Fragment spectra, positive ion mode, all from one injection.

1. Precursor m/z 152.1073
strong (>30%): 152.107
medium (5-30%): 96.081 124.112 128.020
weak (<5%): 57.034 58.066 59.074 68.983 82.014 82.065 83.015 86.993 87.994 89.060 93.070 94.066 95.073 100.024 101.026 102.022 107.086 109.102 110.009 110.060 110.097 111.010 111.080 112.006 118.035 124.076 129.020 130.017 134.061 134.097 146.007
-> Best ion formula, uncertain: C9H14NO+. Elutes at 3.9 min.
Assigned peaks: 57.034: C3H5O+; 58.066: C3H8N+; 82.065: C5H8N+; 93.070: C7H9+; 94.066: C6H8N+; 96.081: C6H10N+; 107.086: C8H11+; 109.102: C8H13+; 110.060: C6H8NO+; 110.097: C7H12N+; 111.080: C7H11O+; 124.076: C7H10NO+; 124.112: C8H14N+; 134.097: C9H12N+; 152.107: C9H14NO+ precursor

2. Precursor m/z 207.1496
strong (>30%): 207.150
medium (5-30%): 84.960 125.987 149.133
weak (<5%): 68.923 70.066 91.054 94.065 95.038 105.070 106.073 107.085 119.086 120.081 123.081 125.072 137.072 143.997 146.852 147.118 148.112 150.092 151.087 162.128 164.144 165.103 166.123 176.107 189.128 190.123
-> C12H19N2O+; most likely C12H18N2O as [M+H]+. No structure assigned. A better scan would help confirm this. Elutes at 3.9 min.
Assigned peaks: 70.066: C4H8N+; 91.054: C7H7+; 94.065: C6H8N+; 105.070: C8H9+; 107.085: C8H11+; 119.086: C9H11+; 120.081: C8H10N+; 123.081: C8H11O+; 125.072: C6H9N2O+; 137.072: C7H9N2O+; 147.118: C11H15+; 148.112: C10H14N+; 149.133: C11H17+; 150.092: C9H12NO+; 151.087: C8H11N2O+; 162.128: C11H16N+; 164.144: C11H18N+; 165.103: C9H13N2O+; 166.123: C10H16NO+; 176.107: C11H14NO+; 190.123: C12H16NO+; 207.150: C12H19N2O+ precursor

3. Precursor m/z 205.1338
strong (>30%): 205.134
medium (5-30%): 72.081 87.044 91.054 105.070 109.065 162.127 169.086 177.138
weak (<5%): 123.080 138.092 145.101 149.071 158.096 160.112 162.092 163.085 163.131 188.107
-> C12H17N2O+; most likely C12H16N2O as [M+H]+. No structure assigned. Elutes at 3.9 min.
Assigned peaks: 72.081: C4H10N+; 91.054: C7H7+; 105.070: C8H9+; 109.065: C7H9O+; 123.080: C8H11O+; 138.092: C8H12NO+; 145.101: C11H13+; 149.071: C8H9N2O+; 158.096: C11H12N+; 160.112: C11H14N+; 162.092: C10H12NO+; 162.127: C11H16N+; 177.138: C11H17N2+; 188.107: C12H14NO+; 205.134: C12H17N2O+ precursor

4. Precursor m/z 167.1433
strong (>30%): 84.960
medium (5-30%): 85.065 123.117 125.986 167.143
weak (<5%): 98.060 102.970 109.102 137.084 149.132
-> The ion is C11H19O+. Some main peaks are unassigned, so the spectrum may be mixed. Elutes at 3.9 min.

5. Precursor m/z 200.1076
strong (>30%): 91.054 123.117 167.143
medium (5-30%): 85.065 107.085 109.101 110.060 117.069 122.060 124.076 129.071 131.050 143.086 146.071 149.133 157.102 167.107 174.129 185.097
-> The ion is C13H14NO+. A better scan would help confirm this. Elutes at 4.0 min.

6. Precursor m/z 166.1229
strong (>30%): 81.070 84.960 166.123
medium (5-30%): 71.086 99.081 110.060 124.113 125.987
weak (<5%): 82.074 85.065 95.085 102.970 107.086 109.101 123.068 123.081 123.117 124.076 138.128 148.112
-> Best ion formula, uncertain: C10H16NO+. Elutes at 4.0 min.

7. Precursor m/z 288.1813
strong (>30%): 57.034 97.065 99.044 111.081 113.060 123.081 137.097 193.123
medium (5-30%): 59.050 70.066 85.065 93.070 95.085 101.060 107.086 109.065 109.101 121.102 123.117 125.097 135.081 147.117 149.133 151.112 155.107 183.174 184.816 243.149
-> C14H26NO5+; most likely C14H22O5 as [M+NH4]+. No structure assigned. Elutes at 3.8 min.
Assigned peaks: 57.034: C3H5O+; 59.050: C3H7O+; 85.065: C5H9O+; 93.070: C7H9+; 95.085: C7H11+; 97.065: C6H9O+; 99.044: C5H7O2+; 101.060: C5H9O2+; 107.086: C8H11+; 109.065: C7H9O+; 109.101: C8H13+; 111.081: C7H11O+; 113.060: C6H9O2+; 121.102: C9H13+; 123.081: C8H11O+; 123.117: C9H15+; 125.097: C8H13O+; 135.081: C9H11O+; 137.097: C9H13O+; 147.117: C11H15+; 149.133: C11H17+; 151.112: C10H15O+; 155.107: C9H15O2+; 183.174: C12H23O+; 193.123: C12H17O2+

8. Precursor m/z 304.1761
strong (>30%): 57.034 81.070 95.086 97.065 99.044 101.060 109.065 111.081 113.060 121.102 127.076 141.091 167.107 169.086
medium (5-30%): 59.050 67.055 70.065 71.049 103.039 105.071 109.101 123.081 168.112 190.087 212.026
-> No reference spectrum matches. Candidate ion formulas, none certain: C14H26NO6+ (88% of fragment height). Under C14H26NO6+: assigned ions: 190.087 C11H12NO2+, 169.086 C9H13O3+, 167.107 C10H15O2+, 141.091 C8H13O2+, 127.076 C7H11O2+, 123.081 C8H11O+, 121.102 C9H13+, 113.060 C6H9O2+, 111.081 C7H11O+, 109.101 C8H13+, 109.065 C7H9O+, 105.071 C8H9+, 103.039 C4H7O3+, 101.060 C5H9O2+, 99.044 C5H7O2+, 97.065 C6H9O+, 95.086 C7H11+, 81.070 C6H9+, 71.049 C4H7O+, 70.065 C4H8N+, 67.055 C5H7+, 59.050 C3H7O+, 57.034 C3H5O+. Elutes at 3.9 min.

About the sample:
Sample origin: Homo sapiens
MS platform: Q Exactive
Method: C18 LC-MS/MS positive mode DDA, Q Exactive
Treatment: hydrogen peroxide bleaching
Material: tooth crown (enamel and dentin)
Project: phase 3 300 human teeth samples
